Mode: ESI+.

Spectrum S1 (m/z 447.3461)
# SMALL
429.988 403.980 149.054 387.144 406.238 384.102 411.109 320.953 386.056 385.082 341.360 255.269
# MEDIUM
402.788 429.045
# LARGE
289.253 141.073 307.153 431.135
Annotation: Best ion formula, uncertain: C28H47O4+. Some main peaks are unassigned, so the spectrum may be mixed. Observed at 0.1 min.

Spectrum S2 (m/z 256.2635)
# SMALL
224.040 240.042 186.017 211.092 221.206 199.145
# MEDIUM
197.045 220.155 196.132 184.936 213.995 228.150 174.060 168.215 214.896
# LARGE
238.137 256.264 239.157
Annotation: Best ion formula, uncertain: C16H34NO+. Some main peaks are unassigned, so the spectrum may be mixed. Observed at 0.5 min.

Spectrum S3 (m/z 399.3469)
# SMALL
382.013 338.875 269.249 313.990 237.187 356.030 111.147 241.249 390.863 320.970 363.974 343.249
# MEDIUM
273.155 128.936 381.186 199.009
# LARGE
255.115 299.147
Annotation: Ion formula C24H47O4+; adduct and structure open. A better scan would help confirm this. Some main peaks are unassigned, so the spectrum may be mixed. Observed at 0.5 min.

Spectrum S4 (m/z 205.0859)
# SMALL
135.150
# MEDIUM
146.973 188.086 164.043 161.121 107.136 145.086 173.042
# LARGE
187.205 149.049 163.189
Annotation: Best ion formula, uncertain: C12H13O3+. A better scan would help confirm this. Some main peaks are unassigned, so the spectrum may be mixed. Observed at 0.6 min.

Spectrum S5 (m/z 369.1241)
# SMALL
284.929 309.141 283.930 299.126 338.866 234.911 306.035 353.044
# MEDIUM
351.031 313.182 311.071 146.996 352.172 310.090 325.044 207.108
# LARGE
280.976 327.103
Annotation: Best ion formula, uncertain: C21H22O4P+. A better scan would help confirm this. Some main peaks are unassigned, so the spectrum may be mixed. Observed at 0.7 min.

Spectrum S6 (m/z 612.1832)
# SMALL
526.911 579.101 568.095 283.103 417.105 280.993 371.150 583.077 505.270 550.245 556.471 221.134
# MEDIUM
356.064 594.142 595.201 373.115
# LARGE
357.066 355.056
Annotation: Tentative formulas, best first: C29H30N3O12+ 0.08. Observed at 0.7 min.

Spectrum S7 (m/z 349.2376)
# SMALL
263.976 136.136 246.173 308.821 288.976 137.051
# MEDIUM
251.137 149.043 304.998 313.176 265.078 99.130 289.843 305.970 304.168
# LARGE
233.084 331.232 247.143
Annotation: Best ion formula, uncertain: C21H33O4+. Some main peaks are unassigned, so the spectrum may be mixed. Observed at 0.8 min.

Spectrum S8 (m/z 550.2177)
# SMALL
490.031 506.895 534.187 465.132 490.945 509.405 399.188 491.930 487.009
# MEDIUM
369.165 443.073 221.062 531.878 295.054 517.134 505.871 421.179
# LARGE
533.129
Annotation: Likely siloxane background ion. A better scan would help confirm this. Estimated probability 0.93. Observed at 0.8 min.

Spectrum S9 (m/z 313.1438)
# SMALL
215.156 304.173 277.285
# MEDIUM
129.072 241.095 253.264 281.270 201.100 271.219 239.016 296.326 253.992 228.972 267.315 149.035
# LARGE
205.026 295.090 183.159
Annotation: Best ion formula, uncertain: C19H21O4+. A better scan would help confirm this. Some main peaks are unassigned, so the spectrum may be mixed. Observed at 0.8 min.

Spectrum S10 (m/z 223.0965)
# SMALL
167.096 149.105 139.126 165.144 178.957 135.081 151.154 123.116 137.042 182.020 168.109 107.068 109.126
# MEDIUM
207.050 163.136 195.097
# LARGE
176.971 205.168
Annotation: Best ion formula, uncertain: C12H15O4+. This ion alone may not settle the call. Some main peaks are unassigned, so the spectrum may be mixed. Observed at 0.8 min.

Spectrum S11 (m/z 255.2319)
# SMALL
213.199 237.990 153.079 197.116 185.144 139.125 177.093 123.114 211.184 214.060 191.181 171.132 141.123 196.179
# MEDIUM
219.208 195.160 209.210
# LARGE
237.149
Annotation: Best ion formula, uncertain: C16H31O2+. Some main peaks are unassigned, so the spectrum may be mixed. Observed at 0.9 min.

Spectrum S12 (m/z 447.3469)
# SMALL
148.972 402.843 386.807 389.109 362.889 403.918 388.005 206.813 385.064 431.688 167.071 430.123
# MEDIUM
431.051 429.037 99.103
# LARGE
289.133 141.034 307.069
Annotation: Best ion formula, uncertain: C28H47O4+. Some main peaks are unassigned, so the spectrum may be mixed. Observed at 1.2 min.

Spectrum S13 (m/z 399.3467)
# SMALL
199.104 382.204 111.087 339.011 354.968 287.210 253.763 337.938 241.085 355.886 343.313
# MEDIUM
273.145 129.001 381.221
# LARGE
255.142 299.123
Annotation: Ion formula C24H47O4+; adduct and structure open. A better scan would help confirm this. Some main peaks are unassigned, so the spectrum may be mixed. Observed at 1.6 min.

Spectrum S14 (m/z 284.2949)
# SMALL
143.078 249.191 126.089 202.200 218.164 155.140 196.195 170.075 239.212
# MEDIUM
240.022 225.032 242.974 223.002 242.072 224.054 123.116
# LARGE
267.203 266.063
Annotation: Best ion formula, uncertain: C18H38NO+. Some main peaks are unassigned, so the spectrum may be mixed. Observed at 1.7 min.

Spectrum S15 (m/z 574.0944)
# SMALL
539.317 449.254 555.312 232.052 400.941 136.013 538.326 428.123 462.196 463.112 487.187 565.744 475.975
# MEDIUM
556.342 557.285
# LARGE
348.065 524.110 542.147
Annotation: Ion formula C16H26N5O14P2+; adduct and structure open. A better scan would help confirm this. Some main peaks are unassigned, so the spectrum may be mixed. Observed at 2.6 min.

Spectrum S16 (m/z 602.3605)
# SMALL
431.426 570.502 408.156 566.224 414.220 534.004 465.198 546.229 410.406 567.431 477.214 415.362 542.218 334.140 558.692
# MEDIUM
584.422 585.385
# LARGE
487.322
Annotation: Tentative formulas, best first: C34H53NO6P+ 0.09. Observed at 2.7 min.

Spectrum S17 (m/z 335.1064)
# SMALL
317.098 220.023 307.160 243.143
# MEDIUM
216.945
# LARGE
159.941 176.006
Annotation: Ion formula C16H19N2O4S+; adduct and structure open. A better scan would help confirm this. Some main peaks are unassigned, so the spectrum may be mixed. Observed at 2.7 min.

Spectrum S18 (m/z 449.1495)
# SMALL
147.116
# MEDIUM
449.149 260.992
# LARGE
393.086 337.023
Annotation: Best ion formula, uncertain: C19H31O8P2+. A better scan would help confirm this. Estimated probability 0.71. Observed at 2.7 min.
Peaks:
m/z 260.992 C5H11O8P2+
m/z 337.023 C11H15O8P2+
m/z 393.086 C15H23O8P2+ (loss of C4H8)
m/z 449.149 C19H31O8P2+ (precursor)
Candidates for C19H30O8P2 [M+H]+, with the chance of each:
CC(C)(C)c1ccc(OP2(=O)OCC3(COP(=O)(O)OC3)CO2)c(C(C)(C)C)c1, p=0.32
not listed, p=0.68

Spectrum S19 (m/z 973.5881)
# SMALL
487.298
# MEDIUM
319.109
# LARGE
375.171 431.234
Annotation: Best ion formula, uncertain: C58H87O8P2+. Estimated probability 0.83. Observed at 2.7 min.
Peaks:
m/z 319.109 C17H20O4P+
m/z 375.171 C21H28O4P+
Candidates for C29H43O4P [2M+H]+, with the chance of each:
CC(C)(C)c1cc2c(c(C(C)(C)C)c1)OP(=O)(O)Oc1c(cc(C(C)(C)C)cc1C(C)(C)C)C2, p=0.30
not listed, p=0.70

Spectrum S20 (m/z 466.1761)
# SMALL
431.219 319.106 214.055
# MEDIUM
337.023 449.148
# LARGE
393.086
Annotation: Best ion formula, uncertain: C19H34NO8P2+. This ion alone may not settle the call. Estimated probability 0.51. Observed at 2.7 min.
Peaks:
m/z 337.023 C11H15O8P2+
m/z 393.086 C15H23O8P2+ (loss of C4H11N)
m/z 449.148 C19H31O8P2+ (loss of NH3)

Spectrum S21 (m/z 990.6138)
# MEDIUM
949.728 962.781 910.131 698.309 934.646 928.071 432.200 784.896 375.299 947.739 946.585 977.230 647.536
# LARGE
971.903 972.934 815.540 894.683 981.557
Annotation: Best ion formula, uncertain: C58H90NO8P2+. This ion alone may not settle the call. Some main peaks are unassigned, so the spectrum may be mixed. Observed at 2.8 min.

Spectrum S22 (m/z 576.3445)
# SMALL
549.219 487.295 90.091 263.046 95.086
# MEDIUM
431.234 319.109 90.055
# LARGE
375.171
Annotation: Tentative formulas, best first: C32H51NO6P+ 0.62. Assuming C32H51NO6P+: assigned ions: 431.234 C25H36O4P+, 375.171 C21H28O4P+, 319.109 C17H20O4P+, 90.055 C3H8NO2+. Observed at 2.9 min.

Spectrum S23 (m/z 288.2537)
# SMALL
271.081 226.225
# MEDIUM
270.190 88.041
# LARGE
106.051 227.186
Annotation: Best ion formula, uncertain: C16H34NO3+. Observed at 3.0 min.

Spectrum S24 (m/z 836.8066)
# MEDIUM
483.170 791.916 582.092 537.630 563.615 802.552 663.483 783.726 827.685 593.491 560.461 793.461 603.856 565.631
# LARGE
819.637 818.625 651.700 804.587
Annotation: Best ion formula, uncertain: C53H106NO5+. Some main peaks are unassigned, so the spectrum may be mixed. Observed at 3.1 min.

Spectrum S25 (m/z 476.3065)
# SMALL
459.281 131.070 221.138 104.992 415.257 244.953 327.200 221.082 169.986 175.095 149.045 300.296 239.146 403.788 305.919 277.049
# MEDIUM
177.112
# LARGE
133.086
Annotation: [M+NH4]+ of C20H42O11, probably decaethylene glycol, OCCOCCOCCOCCOCCOCCOCCOCCOCCOCCO. Likely class: Organooxygen compounds. Estimated probability 0.85. Observed at 3.1 min.
Peaks:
m/z 133.086 C6H13O3+ (piece *CCOCCOCCO)
m/z 177.112 C8H17O4+ (piece *CCOCCOCCOCCO)
m/z 459.281 C20H43O11+ (loss of NH3)
Candidates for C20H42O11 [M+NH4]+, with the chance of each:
decaethylene glycol, OCCOCCOCCOCCOCCOCCOCCOCCOCCOCCO, p=0.85
not listed, p=0.15

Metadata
Source: Homo sapiens
Acquired on: LTQ Orbitrap Velos
Treatment: mock infection
Material: cultured lung cells, lipid extract
Method: lipidomics LC-MS/MS, positive mode, C18 column, LTQ Orbitrap Velos
Extract: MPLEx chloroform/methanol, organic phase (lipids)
Time: 12 h
Strain: Calu-3
Project: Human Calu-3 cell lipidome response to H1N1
